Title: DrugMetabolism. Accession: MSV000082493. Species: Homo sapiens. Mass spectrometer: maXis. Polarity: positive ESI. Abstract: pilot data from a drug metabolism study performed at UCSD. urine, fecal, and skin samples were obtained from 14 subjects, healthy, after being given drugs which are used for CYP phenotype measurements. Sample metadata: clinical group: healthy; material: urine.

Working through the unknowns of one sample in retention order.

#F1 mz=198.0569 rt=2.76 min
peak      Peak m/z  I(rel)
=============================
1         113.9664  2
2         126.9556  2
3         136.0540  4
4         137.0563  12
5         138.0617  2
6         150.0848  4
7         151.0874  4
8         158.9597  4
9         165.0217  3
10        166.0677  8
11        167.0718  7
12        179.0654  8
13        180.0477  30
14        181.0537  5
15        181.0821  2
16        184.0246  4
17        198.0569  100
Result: Composition C9H12NO2S+; not identified further. This scan alone may not settle the call.

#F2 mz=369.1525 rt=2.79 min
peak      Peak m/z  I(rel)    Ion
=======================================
1         108.0857  3
2         132.0992  3
3         173.0810  4         C8H13O4+
4         175.1033  4
5         176.1498  3
6         179.1103  4
7         181.0103  4         C6H6NaO5+
8         190.0807  8
9         190.1005  6
10        191.0880  4
11        192.0898  4
12        193.0838  3
13        193.1193  39        C10H18NaO2+
14        194.1241  5
15        199.0221  5
16        199.0923  5         C8H16NaO4+
17        204.0436  3
18        211.1483  3
19        217.0087  5
20        217.0358  7
21        220.0318  5
22        221.0255  6         C5H10NaO8+
23        225.1196  4
24        234.1362  6
25        247.1343  3         C15H19O3+
26        257.1390  4         C13H21O5+
27        268.0490  3
28        289.0970  4
29        307.0984  4
30        326.9109  3
31        329.0853  3
32        351.1400  13        C16H24NaO7+ (loss of H2O)
33        353.1106  6
34        361.0416  4
35        367.1384  5
36        369.1509  100       precursor
Result: Tentative composition C16H26NaO8+. Confidence 0.52.

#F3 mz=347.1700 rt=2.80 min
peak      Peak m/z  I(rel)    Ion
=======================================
1         107.0813  8
2         135.1129  54
3         136.1165  5
4         137.1286  4
5         141.0153  16
6         151.0961  4
7         153.1254  100       C10H17O+
8         154.1277  10
9         159.0275  9         C6H7O5+
10        168.1001  4
11        171.1358  13        C10H19O2+
12        177.0388  7         C6H9O6+
13        198.0568  10
14        265.1427  6         C15H21O4+ (loss of CH6O4)
15        283.1536  3
16        293.1373  9         C16H21O5+ (loss of 3 H2O)
17        311.1498  23        C16H23O6+ (loss of 2 H2O)
18        312.1520  4
19        347.1683  4         precursor
Result: Ion C16H27O8+, likely [M+H]+ of C16H26O8; structure open. Confidence 0.72.

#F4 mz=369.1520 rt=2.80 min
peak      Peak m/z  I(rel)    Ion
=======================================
1         157.0161  1
2         190.0982  1
3         193.1173  29        C10H18NaO2+
4         194.1223  2
5         195.1421  1
6         199.0211  5
7         207.0446  1
8         211.1290  2         C10H20NaO3+
9         223.1077  1
10        283.0753  1
11        307.1523  1
12        369.1521  100       precursor
Result: Ion C16H26NaO8+, likely [M+Na]+ of C16H26O8; structure open. Confidence 0.89.

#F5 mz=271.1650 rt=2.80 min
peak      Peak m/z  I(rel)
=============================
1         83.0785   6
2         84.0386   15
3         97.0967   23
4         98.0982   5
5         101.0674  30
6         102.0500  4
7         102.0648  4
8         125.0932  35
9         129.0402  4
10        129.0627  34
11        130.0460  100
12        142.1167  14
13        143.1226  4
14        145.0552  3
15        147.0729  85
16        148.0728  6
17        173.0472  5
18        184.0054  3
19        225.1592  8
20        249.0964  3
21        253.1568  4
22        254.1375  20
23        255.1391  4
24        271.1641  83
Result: Composition C13H23N2O4+; not identified further. This scan alone may not settle the call. Some main peaks are unassigned, so the spectrum may be mixed.

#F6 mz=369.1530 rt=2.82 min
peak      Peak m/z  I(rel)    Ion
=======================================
1         130.0588  1
2         132.0801  1
3         139.1001  1
4         157.0077  1
5         157.1000  1         C12H13+
6         163.9981  1
7         171.1355  1         C10H19O2+
8         175.1485  1
9         181.0083  2         C6H6NaO5+
10        193.1183  29        C10H18NaO2+
11        193.1648  1
12        194.1202  6
13        195.0680  1
14        199.0224  4
15        199.1033  1
16        242.0727  2
17        259.0991  1
18        268.0013  1
19        296.2414  1
20        298.1041  1
21        303.1418  1
22        321.0349  1
23        323.1090  1
24        327.1526  1
25        353.1445  1
26        367.1295  1
27        369.1515  100       precursor
Result: Ion C16H26NaO8+, likely [M+Na]+ of C16H26O8; structure open. Confidence 0.89.

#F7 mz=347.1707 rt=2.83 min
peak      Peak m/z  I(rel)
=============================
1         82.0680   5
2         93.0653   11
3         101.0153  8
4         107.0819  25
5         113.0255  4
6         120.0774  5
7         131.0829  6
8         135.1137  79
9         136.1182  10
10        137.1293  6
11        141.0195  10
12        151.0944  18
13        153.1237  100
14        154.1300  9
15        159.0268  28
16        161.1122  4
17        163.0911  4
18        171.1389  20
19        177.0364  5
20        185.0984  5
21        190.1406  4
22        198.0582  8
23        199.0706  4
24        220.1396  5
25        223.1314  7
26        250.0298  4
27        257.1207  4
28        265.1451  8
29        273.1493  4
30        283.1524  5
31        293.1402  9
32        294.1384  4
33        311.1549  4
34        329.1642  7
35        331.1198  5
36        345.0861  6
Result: Tentative composition C16H27O8+. This scan alone may not settle the call. Some main peaks are unassigned, so the spectrum may be mixed.

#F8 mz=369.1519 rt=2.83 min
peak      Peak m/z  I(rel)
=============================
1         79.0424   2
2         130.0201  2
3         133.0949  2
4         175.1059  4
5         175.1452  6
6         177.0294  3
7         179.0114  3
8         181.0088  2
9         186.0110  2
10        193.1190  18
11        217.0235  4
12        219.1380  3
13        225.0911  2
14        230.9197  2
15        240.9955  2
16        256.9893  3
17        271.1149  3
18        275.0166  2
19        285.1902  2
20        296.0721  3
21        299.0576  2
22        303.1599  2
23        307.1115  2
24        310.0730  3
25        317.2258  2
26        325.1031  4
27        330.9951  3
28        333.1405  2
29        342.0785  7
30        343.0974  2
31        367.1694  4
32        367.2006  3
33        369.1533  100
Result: Tentative composition C16H26NaO8+.

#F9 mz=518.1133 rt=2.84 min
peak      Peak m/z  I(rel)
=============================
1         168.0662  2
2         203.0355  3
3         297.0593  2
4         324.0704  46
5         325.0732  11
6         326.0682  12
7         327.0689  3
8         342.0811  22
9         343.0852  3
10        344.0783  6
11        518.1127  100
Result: Composition C24H22ClFN3O7+; not identified further.

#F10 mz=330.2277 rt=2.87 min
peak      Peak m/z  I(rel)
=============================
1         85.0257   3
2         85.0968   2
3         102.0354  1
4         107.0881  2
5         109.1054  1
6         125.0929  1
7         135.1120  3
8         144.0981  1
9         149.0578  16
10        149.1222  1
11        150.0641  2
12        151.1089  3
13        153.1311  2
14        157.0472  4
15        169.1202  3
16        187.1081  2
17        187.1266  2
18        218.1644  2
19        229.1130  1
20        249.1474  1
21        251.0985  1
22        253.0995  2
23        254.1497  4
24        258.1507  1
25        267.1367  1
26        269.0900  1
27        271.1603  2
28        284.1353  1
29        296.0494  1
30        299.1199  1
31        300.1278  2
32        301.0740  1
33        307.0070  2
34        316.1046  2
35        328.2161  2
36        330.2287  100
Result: Composition C17H32NO5+; not identified further. This scan alone may not settle the call.

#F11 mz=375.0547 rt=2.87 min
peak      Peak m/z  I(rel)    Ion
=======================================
1         122.0198  4
2         149.0586  9
3         155.1151  3
4         165.1254  4
5         181.0851  4
6         191.1416  5
7         201.0653  4
8         213.0169  4
9         213.0442  4
10        270.9994  4
11        288.9516  5
12        293.0489  7
13        313.0554  100       C17H11ClFN2O+ (loss of CH2O3)
14        314.0577  15
15        314.1708  5
16        315.0508  5
17        315.9931  5
18        316.0681  3
19        316.1021  3
20        330.1914  3
21        335.0319  3
22        357.0482  5
23        358.0518  5
24        359.0499  3
25        359.1840  5
26        375.0538  76        precursor
Result: Ion C18H13ClFN2O4+, likely [M+H]+ of C18H12ClFN2O4; structure open. This scan alone may not settle the call. Confidence 0.82.
Ranked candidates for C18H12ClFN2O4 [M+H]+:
- O=C(c1ccccc1F)c1cc(Cl)ccc1-n1c(C(=O)O)cnc1CO (in silico) 0.11
- O=C(O)C(C(=O)O)C1=Nc2ccc(Cl)cc2C(c2ccccc2F)=NC1 0.03
- other 0.86

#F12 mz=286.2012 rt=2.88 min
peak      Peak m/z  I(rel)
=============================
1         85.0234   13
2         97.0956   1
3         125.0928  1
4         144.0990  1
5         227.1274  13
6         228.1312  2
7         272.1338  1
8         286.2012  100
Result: Composition C15H28NO4+; not identified further.

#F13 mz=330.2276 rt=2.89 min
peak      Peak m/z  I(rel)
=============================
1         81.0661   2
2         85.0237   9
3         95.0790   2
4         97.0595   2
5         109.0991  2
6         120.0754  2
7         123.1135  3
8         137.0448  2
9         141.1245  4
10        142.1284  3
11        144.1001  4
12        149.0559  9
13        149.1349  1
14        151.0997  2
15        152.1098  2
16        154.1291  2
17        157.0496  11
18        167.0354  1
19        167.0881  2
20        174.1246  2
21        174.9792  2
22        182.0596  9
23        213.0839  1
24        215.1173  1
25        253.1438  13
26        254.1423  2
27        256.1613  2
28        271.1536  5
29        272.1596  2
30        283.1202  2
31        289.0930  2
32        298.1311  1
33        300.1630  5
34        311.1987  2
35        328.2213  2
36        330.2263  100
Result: Composition C17H32NO5+; not identified further. This scan alone may not settle the call.

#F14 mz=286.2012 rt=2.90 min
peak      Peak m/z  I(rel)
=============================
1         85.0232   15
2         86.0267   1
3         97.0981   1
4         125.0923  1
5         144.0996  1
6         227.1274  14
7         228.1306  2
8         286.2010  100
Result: Composition C15H28NO4+; not identified further. This scan alone may not settle the call.

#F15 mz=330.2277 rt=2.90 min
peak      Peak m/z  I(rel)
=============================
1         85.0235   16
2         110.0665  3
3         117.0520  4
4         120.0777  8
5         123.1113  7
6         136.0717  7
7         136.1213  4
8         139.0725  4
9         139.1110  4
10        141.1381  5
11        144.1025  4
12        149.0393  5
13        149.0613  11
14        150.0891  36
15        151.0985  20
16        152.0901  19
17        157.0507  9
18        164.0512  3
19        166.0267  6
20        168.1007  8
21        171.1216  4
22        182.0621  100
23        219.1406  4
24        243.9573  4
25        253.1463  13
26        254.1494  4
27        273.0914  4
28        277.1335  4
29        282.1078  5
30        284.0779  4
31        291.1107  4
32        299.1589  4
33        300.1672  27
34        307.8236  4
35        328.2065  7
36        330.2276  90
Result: Composition C17H32NO5+; not identified further. This scan alone may not settle the call. Some main peaks are unassigned, so the spectrum may be mixed.

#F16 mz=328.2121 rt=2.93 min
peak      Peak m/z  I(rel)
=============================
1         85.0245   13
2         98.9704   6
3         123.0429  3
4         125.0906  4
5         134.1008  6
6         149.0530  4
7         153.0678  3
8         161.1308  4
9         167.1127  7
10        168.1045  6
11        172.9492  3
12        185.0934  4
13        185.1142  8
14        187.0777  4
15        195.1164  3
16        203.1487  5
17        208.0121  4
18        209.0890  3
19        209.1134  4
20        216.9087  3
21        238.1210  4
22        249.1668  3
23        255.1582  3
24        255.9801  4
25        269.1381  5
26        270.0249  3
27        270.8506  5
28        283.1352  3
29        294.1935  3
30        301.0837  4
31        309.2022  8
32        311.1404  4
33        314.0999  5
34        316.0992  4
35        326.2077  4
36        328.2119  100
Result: Tentative composition C17H30NO5+. This scan alone may not settle the call.
